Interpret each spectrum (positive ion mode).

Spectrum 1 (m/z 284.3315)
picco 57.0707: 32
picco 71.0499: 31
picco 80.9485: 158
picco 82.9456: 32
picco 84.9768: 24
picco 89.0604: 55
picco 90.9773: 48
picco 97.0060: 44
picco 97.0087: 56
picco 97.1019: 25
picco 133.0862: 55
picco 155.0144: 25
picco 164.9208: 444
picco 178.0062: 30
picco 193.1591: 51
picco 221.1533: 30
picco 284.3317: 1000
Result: Low-mass fragments fit 71.0499 C4H7O+, 57.0707 C4H9+. Formula: undetermined. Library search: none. The spectrum may be mixed. Eluted at 1.8 min. CE 27.5.

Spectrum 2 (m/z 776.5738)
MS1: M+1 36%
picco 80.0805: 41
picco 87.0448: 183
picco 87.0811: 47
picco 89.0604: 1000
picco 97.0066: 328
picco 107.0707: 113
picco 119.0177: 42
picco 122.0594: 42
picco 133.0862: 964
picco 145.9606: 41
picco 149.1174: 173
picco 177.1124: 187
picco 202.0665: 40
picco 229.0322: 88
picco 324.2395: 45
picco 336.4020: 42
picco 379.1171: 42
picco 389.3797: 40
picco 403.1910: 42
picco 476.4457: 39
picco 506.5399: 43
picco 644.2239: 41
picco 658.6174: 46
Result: Tentative composition C38H82NO14+. Estimated probability 0.50. Eluted at 1.8 min. CE 27.5.
Candidates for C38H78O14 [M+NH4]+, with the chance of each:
  0.42 CCCCCCCCCCCCOCCOCCOCCOCCOCCOCCOCCOCCOCCOCCOCCOCCOCCO
  0.58 something else
Fragment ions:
  m/z 324.2395 C15H34NO6+
  m/z 177.1124 C8H17O4+
  m/z 149.1174 C7H17O3+
  m/z 133.0862 C6H13O3+
  m/z 107.0707 C4H11O3+
  m/z 89.0604 C4H9O2+
  m/z 87.0811 C5H11O+
  m/z 87.0448 C4H7O2+

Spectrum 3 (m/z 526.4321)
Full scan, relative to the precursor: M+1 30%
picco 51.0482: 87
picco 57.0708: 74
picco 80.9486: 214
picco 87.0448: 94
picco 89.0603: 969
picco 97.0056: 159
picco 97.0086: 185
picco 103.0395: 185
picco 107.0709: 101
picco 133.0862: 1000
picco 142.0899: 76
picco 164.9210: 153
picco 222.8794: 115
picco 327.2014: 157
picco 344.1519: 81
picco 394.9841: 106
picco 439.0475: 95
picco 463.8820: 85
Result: Likely formula C27H56O8 ([M+NH4]+, ion C27H60NO8+). Estimated probability 0.81. Eluted at 1.8 min. CE 27.5.
Candidates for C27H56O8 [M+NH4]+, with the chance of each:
  0.44 CCCCCCCCCCCCCOCCOCCOCCOCCOCCOCCOCCO
  0.08 CC(C)CCCCCCCCCCOCCOCCOCCOCCOCCOCCOCCO
  0.48 something else
Fragment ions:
  m/z 107.0709 C4H11O3+
  m/z 103.0395 C4H7O3+
  m/z 87.0448 C4H7O2+
  m/z 57.0708 C4H9+

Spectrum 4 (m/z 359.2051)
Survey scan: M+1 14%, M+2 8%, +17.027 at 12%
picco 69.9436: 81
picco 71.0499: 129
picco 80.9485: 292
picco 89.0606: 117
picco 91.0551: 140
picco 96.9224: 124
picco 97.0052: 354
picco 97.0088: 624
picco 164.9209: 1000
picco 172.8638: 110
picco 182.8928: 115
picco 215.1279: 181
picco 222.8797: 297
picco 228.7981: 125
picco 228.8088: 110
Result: Ion formula C21H28NO4+; adduct and structure open. What was isolated is the M+1 isotope of that ion. Eluted at 1.8 min. CE 27.5.

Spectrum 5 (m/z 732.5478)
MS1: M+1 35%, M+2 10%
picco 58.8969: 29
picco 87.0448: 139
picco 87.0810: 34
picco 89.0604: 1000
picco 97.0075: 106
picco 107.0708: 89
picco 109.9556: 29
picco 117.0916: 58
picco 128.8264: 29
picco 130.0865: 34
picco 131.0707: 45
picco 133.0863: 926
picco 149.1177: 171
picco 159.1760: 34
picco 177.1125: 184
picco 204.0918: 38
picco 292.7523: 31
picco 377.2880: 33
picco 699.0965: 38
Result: Likely formula C36H74O13 ([M+NH4]+, ion C36H78NO13+). Estimated probability 0.78. Eluted at 1.8 min. CE 27.5.
Candidates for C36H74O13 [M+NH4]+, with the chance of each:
  0.50 CCCCCCCCCCCCOCCOCCOCCOCCOCCOCCOCCOCCOCCOCCOCCOCCO
  0.50 something else
Fragment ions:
  m/z 177.1125 C8H17O4+
  m/z 149.1177 C7H17O3+
  m/z 133.0863 C6H13O3+
  m/z 131.0707 C6H11O3+
  m/z 117.0916 C6H13O2+
  m/z 107.0708 C4H11O3+
  m/z 89.0604 C4H9O2+
  m/z 87.0448 C4H7O2+

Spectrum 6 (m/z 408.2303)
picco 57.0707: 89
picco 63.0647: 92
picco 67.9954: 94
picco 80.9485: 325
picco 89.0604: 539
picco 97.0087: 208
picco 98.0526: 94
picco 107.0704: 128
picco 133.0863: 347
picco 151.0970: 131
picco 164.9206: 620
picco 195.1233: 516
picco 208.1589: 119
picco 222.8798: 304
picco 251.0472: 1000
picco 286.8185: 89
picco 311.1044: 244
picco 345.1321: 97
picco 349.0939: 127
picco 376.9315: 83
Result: Low-mass fragments fit 133.0863 C6H13O3+, 107.0704 C4H11O3+, 89.0604 C4H9O2+, 57.0707 C4H9+. Possible markers: 133.0863 (polyethylene glycol unit), 89.0604 (polyethylene glycol unit). Formula: undetermined. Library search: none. The spectrum may be mixed. Eluted at 1.8 min. CE 27.5.

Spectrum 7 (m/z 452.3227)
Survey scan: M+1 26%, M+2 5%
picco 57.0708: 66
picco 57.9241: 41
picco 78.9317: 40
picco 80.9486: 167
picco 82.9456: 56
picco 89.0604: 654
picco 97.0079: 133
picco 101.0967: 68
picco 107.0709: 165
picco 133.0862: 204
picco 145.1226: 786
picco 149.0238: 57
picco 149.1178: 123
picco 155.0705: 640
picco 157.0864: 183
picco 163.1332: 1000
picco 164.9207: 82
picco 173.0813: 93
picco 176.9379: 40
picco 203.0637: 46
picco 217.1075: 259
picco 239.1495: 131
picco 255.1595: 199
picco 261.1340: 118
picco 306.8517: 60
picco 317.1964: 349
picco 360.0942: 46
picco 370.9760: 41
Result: [M+NH4]+ of C22H42O8, probably Bis[2-(2-butoxyethoxy)ethyl] hexandioate, CCCCOCCOCCOC(=O)CCCCC(=O)OCCOCCOCCCC. Estimated probability 0.70. Eluted at 1.8 min. CE 27.5.
Candidates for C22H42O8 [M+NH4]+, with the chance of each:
  0.70 Bis[2-(2-butoxyethoxy)ethyl] hexandioate, CCCCOCCOCCOC(=O)CCCCC(=O)OCCOCCOCCCC
  0.30 something else
Fragment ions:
  m/z 239.1495 C10H23O6+
  m/z 217.1075 C10H17O5+
  m/z 173.0813 C8H13O4+
  m/z 163.1332 C8H19O3+
  m/z 157.0864 C8H13O3+
  m/z 155.0705 C8H11O3+
  m/z 149.1178 C7H17O3+
  m/z 149.0238 C8H5O3+
  m/z 145.1226 C8H17O2+
  m/z 133.0862 C6H13O3+
  m/z 107.0709 C4H11O3+
  m/z 101.0967 C6H13O+
  m/z 89.0604 C4H9O2+
  m/z 57.0708 C4H9+

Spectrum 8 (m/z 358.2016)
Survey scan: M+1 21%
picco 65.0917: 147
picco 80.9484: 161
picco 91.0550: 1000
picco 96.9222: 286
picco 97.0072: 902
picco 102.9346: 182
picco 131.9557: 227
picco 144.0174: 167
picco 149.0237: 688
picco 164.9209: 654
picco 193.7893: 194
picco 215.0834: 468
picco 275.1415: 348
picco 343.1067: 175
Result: Ion formula C21H28NO4+; adduct and structure open. This scan alone may not settle the call. Much of the strong signal is not assigned to this ion. Eluted at 1.8 min. CE 27.5.

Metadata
Organism or sample type: Homo sapiens
Mass spectrometer: Thermo Q Exactive Orbitrap
Method: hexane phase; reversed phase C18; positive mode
Time: day 12
Extract: hexane phase
Treatment: adipogenic differentiation cocktail
Material: Adipocyte spheroids
Strain: TERT-hWA
Title: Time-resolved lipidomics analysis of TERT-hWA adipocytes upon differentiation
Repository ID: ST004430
